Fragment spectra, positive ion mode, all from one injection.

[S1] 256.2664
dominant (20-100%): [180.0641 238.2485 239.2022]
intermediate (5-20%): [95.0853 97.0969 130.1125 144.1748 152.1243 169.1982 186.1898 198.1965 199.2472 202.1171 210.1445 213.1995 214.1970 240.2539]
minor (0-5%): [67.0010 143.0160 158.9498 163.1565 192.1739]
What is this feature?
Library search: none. No formula scored well. Fragments with one fitting formula: 169.1982 C12H25+. RT = 4433 s

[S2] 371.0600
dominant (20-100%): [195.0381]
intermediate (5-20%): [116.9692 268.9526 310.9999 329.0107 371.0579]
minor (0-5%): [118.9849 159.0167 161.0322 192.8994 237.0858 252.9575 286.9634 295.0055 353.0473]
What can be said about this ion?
Likely metal adduct ion. A better scan would help confirm this. RT = 4503 s

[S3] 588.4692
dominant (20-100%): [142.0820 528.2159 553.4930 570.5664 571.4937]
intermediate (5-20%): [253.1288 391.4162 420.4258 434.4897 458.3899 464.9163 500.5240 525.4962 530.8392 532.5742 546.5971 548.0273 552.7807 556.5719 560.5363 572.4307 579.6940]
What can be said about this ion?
Tentative composition C36H62NO5+. A better scan would help confirm this. RT = 4473 s

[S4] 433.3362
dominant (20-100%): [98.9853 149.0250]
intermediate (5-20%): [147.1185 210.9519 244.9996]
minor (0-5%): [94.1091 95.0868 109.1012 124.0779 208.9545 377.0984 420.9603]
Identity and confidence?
Tentative composition C27H45O4+. Some main peaks are unassigned, so the spectrum may be mixed. RT = 4356 s

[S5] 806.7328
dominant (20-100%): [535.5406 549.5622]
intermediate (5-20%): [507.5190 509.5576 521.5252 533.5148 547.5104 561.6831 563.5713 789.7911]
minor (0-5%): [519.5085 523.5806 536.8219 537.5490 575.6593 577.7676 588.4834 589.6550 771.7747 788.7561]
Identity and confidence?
Tentative composition C50H96NO6+. A better scan would help confirm this. RT = 4396 s.
Assigned peaks: 507.5190 C34H67O2+ | 547.5104 C36H67O3+ | 549.5622 C37H73O2+

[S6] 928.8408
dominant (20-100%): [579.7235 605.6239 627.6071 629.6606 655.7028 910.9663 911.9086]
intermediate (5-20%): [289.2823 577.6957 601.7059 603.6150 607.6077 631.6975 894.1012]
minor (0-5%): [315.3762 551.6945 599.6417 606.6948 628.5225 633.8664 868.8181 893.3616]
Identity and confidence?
Tentative composition C59H110NO6+. Class: Glycerolipids. RT = 4499 s.
Assigned peaks: 603.6150 C41H79O2+ | 605.6239 C41H81O2+ | 606.6948 C42H88N+ | 607.6077 C40H79O3+ | 629.6606 C44H85O+

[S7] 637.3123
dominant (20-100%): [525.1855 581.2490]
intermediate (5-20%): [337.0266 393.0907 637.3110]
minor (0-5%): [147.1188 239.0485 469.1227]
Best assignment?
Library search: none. Formula candidates: C29H49O15+ (score 0.43, explains 96%). Neutral losses: C4H8 to 581.2490. RT = 4513 s

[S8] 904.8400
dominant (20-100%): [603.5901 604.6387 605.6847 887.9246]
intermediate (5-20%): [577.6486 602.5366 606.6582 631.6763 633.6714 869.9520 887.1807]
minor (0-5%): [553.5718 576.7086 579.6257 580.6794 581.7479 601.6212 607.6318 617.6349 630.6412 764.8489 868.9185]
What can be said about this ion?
Tentative composition C57H110NO6+. RT = 4490 s

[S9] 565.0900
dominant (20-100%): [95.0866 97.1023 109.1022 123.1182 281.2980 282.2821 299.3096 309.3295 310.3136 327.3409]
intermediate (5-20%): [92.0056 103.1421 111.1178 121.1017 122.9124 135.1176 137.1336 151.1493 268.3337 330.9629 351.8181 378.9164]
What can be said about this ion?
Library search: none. No formula scored well. Fragments with one fitting formula: 111.1178 C8H15+, 97.1023 C7H13+. RT = 4410 s

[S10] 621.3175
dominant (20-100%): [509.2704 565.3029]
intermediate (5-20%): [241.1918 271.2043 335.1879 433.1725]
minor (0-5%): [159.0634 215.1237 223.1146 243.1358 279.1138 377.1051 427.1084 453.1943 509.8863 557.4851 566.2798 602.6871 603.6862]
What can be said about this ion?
The ion is C33H51O7P2+. A better scan would help confirm this. RT = 4442 s

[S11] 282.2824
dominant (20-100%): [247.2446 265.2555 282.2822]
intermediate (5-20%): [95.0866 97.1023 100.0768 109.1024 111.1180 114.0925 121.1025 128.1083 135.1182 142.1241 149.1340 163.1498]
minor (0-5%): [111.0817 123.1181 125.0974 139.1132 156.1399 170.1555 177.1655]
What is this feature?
A weak lead: FA 18:1 amide, C18H35NO, [M+H]+. RT = 4438 s.
Assigned peaks: 95.0866 C7H11+ | 97.1023 C7H13+ | 100.0768 C5H10NO+ | 109.1024 C8H13+ | 111.0817 C7H11O+ | 111.1180 C8H15+ | 114.0925 C6H12NO+ | 121.1025 C9H13+ | 123.1181 C9H15+ | 125.0974 C8H13O+ | 128.1083 C7H14NO+ | 135.1182 C10H15+ | 139.1132 C9H15O+ | 142.1241 C8H16NO+ | 149.1340 C11H17+ | 156.1399 C9H18NO+ | 170.1555 C10H20NO+ | 247.2446 C18H31+ (loss of H2O + NH3) | 265.2555 C18H33O+ (loss of NH3) | 282.2822 C18H36NO+ (precursor)

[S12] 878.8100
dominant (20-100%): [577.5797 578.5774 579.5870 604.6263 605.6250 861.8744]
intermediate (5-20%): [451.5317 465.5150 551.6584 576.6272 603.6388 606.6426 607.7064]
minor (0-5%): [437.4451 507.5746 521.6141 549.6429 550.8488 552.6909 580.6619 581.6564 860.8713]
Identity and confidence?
Tentative composition C55H106NO6+. The selected precursor is its M+2 isotope peak. RT = 4486 s

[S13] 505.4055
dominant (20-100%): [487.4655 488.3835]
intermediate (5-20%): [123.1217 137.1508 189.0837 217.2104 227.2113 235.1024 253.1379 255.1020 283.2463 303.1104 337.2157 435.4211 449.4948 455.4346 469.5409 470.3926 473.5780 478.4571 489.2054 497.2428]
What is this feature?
Tentative composition C30H53N2O4+. A better scan would help confirm this. RT = 4440 s

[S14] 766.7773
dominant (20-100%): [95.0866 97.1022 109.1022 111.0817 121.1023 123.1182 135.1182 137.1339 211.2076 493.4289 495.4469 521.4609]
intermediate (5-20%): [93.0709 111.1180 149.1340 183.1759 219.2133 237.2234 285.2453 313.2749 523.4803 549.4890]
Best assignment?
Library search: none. No formula scored well. Fragments with one fitting formula: 111.1180 C8H15+, 97.1022 C7H13+. RT = 4364 s

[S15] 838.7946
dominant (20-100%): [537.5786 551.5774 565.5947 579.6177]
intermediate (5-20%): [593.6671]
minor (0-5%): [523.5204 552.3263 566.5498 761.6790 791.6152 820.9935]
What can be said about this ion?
Ion C52H104NO6+, likely [M+NH4]+ of C52H100O6; structure open. RT = 4492 s.
Assigned peaks: 551.5774 C37H75O2+ | 565.5947 C38H77O2+ | 579.6177 C39H79O2+ | 593.6671 C41H85O+

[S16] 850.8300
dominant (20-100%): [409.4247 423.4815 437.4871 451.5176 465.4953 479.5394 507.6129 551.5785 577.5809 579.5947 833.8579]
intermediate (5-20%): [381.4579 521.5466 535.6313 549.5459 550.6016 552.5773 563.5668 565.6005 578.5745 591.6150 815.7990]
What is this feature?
Tentative composition C54H108NO5+. RT = 4462 s.
Assigned peaks: 550.6016 C37H76NO+ | 551.5785 C37H75O2+ | 552.5773 C36H74NO2+ | 565.6005 C38H77O2+ | 591.6150 C40H79O2+ | 815.7990 C54H103O4+ (loss of H2O + NH3)

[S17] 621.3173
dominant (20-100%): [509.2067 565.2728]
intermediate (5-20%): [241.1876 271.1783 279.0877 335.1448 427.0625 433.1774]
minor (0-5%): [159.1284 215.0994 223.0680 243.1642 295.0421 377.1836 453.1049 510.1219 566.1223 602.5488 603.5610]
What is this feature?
The ion is C33H51O7P2+. A better scan would help confirm this. Some main peaks are unassigned, so the spectrum may be mixed. RT = 4379 s

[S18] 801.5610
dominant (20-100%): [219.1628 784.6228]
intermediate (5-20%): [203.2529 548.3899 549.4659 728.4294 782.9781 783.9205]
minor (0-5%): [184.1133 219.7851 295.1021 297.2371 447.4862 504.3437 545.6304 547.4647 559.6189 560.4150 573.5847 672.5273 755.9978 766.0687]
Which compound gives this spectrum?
Likely Irganox 3114, CC(C)(C)c1cc(Cn2c(=O)n(Cc3cc(C(C)(C)C)c(O)c(C(C)(C)C)c3)c(=O)n(Cc3cc(C(C)(C)C)c(O)c(C(C)(C)C)c3)c2=O)cc(C(C)(C)C)c1O (C48H69N3O6, [M+NH4]+). A better scan would help confirm this. RT = 4453 s.
Possible structures for C48H69N3O6 [M+NH4]+ (probability): 0.71 Irganox 3114, CC(C)(C)c1cc(Cn2c(=O)n(Cc3cc(C(C)(C)C)c(O)c(C(C)(C)C)c3)c(=O)n(Cc3cc(C(C)(C)C)c(O)c(C(C)(C)C)c3)c2=O)cc(C(C)(C)C)c1O | 0.29 not listed

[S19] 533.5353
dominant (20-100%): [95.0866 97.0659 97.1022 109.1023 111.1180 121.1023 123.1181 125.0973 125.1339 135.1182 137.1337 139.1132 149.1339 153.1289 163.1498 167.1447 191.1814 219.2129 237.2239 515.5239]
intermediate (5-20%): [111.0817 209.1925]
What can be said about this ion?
Tentative composition C36H69O2+. A better scan would help confirm this. RT = 4371 s.
Possible structures for C36H68O2 [M+H]+ (probability): 0.32 [(Z)-icos-8-enyl] (Z)-hexadec-6-enoate, CCCCCCCCCC=CCCCCC(=O)OCCCCCCCC=CCCCCCCCCCCC | 0.68 not listed
Assigned peaks: 95.0866 C7H11+ | 97.0659 C6H9O+ | 97.1022 C7H13+ | 109.1023 C8H13+ | 111.0817 C7H11O+ | 111.1180 C8H15+ | 121.1023 C9H13+ | 123.1181 C9H15+ | 125.0973 C8H13O+ | 125.1339 C9H17+ | 135.1182 C10H15+ | 137.1337 C10H17+ | 139.1132 C9H15O+ | 149.1339 C11H17+ | 153.1289 C10H17O+ | 163.1498 C12H19+ | 167.1447 C11H19O+ | 191.1814 C14H23+ | 209.1925 C14H25O+ | 219.2129 C16H27+ | 237.2239 C16H29O+ | 515.5239 C36H67O+ (loss of H2O)

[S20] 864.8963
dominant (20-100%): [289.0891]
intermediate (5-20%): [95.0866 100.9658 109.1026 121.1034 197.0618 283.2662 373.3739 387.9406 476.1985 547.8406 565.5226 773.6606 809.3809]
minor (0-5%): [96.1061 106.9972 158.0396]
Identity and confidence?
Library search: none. No formula scored well. Fragments with one fitting formula: 121.1034 C9H13+, 109.1026 C8H13+. RT = 4479 s

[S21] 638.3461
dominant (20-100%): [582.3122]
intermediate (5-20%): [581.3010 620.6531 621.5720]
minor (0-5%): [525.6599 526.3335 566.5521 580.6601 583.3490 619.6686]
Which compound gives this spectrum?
Tentative composition C33H54NO7P2+. This ion alone may not settle the call. RT = 4404 s.
Assigned peaks: 582.3122 C30H50NO6P2+ (loss of C3H4O)

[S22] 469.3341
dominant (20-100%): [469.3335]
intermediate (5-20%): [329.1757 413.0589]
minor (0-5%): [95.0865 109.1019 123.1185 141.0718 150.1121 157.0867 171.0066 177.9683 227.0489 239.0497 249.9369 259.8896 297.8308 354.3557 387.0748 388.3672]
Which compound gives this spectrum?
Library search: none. No formula scored well. Fragments with one fitting formula: 141.0718 C11H9+, 123.1185 C9H15+. RT = 4524 s

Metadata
Organism: Mus musculus
Mass spectrometer: LTQ Orbitrap Velos
Preparation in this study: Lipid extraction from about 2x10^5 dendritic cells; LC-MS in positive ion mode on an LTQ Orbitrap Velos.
Material: dendritic cells
Method: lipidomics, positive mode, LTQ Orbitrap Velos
Time: 8 h
Treatment: mock inoculum
Study: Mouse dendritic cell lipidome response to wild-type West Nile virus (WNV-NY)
Keywords: omics, proteomics, West Nile virus
